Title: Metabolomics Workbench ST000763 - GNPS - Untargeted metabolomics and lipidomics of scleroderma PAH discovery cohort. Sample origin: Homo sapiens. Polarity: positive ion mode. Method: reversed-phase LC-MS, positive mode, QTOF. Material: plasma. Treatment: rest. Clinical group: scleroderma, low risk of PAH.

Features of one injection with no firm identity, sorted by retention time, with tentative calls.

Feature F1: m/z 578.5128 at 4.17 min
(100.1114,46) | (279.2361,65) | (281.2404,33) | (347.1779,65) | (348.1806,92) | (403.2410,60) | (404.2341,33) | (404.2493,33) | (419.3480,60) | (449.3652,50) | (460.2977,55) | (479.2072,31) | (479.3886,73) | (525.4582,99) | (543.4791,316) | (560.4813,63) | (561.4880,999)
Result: Precursor loses NH3 to 561.4880. Ranked ion formulas (unconfirmed): C36H68NO4+ (score 0.65, explains 46%). The first would be C36H64O4 as [M+NH4]+. Assuming C36H68NO4+: main product ions: 561.4880 C36H65O4+, 543.4791 C36H63O3+, 449.3652 C28H49O4+.

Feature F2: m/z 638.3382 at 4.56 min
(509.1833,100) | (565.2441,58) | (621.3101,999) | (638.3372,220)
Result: Ion formula probably C33H54NO7P2+. Confidence 0.59.
Candidates for C33H50O7P2 [M+NH4]+, with the chance of each: CC(C)(C)c1ccc(OP2OCC3(CO2)COP(=O)(Oc2ccc(C(C)(C)C)cc2C(C)(C)C)OC3)c(C(C)(C)C)c1: 39%; none of these: 61%
Annotated peaks: m/z 638.3372 precursor; m/z 621.3101 C33H51O7P2+ (NH3 lost); m/z 509.1833 C25H35O7P2+ (C8H19N lost)

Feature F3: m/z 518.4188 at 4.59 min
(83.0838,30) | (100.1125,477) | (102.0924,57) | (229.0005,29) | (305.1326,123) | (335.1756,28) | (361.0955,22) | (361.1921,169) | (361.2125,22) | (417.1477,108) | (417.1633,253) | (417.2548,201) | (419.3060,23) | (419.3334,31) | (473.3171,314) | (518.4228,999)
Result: By mass alone: 102.0924 C5H12NO+, 100.1125 C6H14N+.

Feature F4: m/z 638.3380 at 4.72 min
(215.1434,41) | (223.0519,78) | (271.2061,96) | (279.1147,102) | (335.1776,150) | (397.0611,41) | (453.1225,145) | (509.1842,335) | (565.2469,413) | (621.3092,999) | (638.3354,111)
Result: Ion formula probably C33H54NO7P2+. Confidence 0.59.
Candidates for C33H50O7P2 [M+NH4]+, with the chance of each: CC(C)(C)c1ccc(OP2OCC3(CO2)COP(=O)(Oc2ccc(C(C)(C)C)cc2C(C)(C)C)OC3)c(C(C)(C)C)c1: 39%; none of these: 61%
Annotated peaks: m/z 638.3354 precursor; m/z 621.3092 C33H51O7P2+ (NH3 lost); m/z 565.2469 C29H43O7P2+ (C4H11N lost); m/z 509.1842 C25H35O7P2+ (C8H19N lost); m/z 453.1225 C21H27O7P2+ (C12H27N lost); m/z 397.0611 C17H19O7P2+; m/z 279.1147 C15H20O3P+; m/z 271.2061 C19H27O+; m/z 223.0519 C11H12O3P+; m/z 215.1434 C15H19O+

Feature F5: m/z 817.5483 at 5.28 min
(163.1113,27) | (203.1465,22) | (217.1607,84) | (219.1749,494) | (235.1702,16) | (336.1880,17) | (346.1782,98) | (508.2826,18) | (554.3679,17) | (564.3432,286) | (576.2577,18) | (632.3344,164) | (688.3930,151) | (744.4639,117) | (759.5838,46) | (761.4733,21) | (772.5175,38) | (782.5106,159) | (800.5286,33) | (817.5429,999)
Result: C48H73N4O7+; most likely C48H69N3O7 as [M+NH4]+. No structure assigned. Class: Benzene and substituted derivatives. Confidence 0.73.
Candidates for C48H69N3O7 [M+NH4]+, with the chance of each: CC(C)(C)c1cc(Cn2c(=O)n(Cc3cc(C(C)(C)C)c(O)c(C(C)(C)C)c3)c(=O)n(C(O)c3cc(C(C)(C)C)c(O)c(C(C)(C)C)c3)c2=O)cc(C(C)(C)C)c1O (in silico): 12%; CC(C)(C)c1cc(Cn2c(=O)n(Cc3cc(C(C)(C)C)c(O)c(C(C)(C)C)c3)c(=O)n(Cc3cc(C(C)(C)C)c(O)c(C(C)(C)CO)c3)c2=O)cc(C(C)(C)C)c1O (in silico): 4%; none of these: 84%
Annotated peaks: m/z 817.5429 precursor; m/z 782.5106 C48H68N3O6+ (H2O + NH3 lost); m/z 744.4639 C44H62N3O7+ (C4H11N lost); m/z 688.3930 C40H54N3O7+ (C8H19N lost); m/z 632.3344 C36H46N3O7+ (C12H27N lost); m/z 564.3432 C33H46N3O5+; m/z 219.1749 C15H23O+; m/z 163.1113 C11H15O+

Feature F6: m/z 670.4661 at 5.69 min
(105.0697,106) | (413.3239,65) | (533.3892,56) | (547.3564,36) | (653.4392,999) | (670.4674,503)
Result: [M+NH4]+ of C40H60O7; a weak lead is CCCCCCCCCCCCCCCCCC(=O)OCC(O)C1OC(c2ccc(C)cc2)OC2COC(c3ccc(C)cc3)OC21 or something close to it. Confidence 0.59.
Candidates for C40H60O7 [M+NH4]+, with the chance of each: CCCCCCCCCCCCCCCCCC(=O)OCC(O)C1OC(c2ccc(C)cc2)OC2COC(c3ccc(C)cc3)OC21: 59%; none of these: 41%
Annotated peaks: m/z 670.4674 precursor; m/z 653.4392 C40H61O7+ (NH3 lost); m/z 413.3239 C24H45O5+; m/z 105.0697 C8H9+

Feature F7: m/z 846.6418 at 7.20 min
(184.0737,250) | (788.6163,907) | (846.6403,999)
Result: Ion formula probably C50H89NO7P+. A better scan would help confirm this.

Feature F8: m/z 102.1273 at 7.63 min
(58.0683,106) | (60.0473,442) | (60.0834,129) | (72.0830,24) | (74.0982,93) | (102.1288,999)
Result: Ion formula probably C6H16N+.

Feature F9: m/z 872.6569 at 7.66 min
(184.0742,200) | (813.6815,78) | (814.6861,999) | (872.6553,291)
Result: Ion formula probably C50H92NNaO7P+. Much of the strong signal is not assigned to this ion.

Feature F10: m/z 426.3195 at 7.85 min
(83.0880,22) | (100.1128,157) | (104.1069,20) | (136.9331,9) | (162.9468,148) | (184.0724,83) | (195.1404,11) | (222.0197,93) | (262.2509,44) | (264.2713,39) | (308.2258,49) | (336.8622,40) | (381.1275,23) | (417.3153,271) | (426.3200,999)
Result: By mass alone: 104.1069 C5H14NO+, 100.1128 C6H14N+.

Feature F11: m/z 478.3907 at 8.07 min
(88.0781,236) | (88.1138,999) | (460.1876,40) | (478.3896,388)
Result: Ion formula probably C29H52NO4+. A better scan would help confirm this. Much of the strong signal is not assigned to this ion.

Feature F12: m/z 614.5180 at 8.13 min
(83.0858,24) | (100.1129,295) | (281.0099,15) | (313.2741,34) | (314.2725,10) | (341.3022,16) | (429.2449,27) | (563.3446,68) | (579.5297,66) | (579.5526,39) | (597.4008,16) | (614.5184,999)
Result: By mass alone: 100.1129 C6H14N+, 83.0858 C6H11+.

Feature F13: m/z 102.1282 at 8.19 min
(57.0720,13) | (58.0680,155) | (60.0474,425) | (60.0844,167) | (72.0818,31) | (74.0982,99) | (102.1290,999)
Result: Ion formula probably C6H16N+.

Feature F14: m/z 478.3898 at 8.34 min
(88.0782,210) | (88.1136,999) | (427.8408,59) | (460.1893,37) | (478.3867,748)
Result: Ion formula probably C29H52NO4+. A better scan would help confirm this.

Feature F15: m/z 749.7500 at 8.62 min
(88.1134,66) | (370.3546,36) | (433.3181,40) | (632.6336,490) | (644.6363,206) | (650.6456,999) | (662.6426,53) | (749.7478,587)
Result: Ranked ion formulas (unconfirmed): C48H97N2O3+ (score 0.21, explains 65%).

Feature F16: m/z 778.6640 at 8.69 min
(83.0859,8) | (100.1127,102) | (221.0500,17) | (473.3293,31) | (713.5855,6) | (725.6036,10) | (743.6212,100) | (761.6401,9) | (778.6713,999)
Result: By mass alone: 100.1127 C6H14N+, 83.0859 C6H11+.

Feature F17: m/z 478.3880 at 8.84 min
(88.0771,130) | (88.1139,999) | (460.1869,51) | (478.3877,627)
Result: Ion formula probably C29H52NO4+. A better scan would help confirm this. Much of the strong signal is not assigned to this ion.

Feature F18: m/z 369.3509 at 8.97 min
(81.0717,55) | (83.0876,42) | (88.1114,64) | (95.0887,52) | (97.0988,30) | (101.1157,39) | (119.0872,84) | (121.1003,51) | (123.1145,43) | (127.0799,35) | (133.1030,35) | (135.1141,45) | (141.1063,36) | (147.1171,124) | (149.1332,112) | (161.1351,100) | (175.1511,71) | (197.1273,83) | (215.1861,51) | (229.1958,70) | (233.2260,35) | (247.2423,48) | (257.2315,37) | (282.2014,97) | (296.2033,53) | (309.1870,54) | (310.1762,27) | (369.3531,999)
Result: Composition C27H45+; not identified further.

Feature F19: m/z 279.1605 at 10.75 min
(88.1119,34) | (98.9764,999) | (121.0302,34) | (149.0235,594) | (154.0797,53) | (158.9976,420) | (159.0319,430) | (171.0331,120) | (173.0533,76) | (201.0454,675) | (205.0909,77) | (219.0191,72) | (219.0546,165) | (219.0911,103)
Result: Probably not a sample metabolite as such: calcium adduct ion, CaC10H27N2O4+. Confidence 0.73.
